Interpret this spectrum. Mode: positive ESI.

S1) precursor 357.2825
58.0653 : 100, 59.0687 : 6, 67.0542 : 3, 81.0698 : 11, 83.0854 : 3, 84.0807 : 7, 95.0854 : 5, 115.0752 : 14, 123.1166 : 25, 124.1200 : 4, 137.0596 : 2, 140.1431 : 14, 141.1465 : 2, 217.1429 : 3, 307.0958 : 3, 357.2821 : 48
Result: Ion C20H38NO4+, likely [M+H]+ of C20H37NO4; structure open. Class: Fatty Acyls. What was isolated is the M+1 isotope of that ion. Confidence 0.89. Eluted at 282 s.

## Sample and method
Source given for the study: built environment
MS platform: Q Exactive
Extract: 50% ethanol
Material: linoleum surface swab
Surface location: floor_Lab
Setting: research building
Method: C18 positive ESI Q Exactive Plus
Dataset: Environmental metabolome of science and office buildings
Tags: built environment
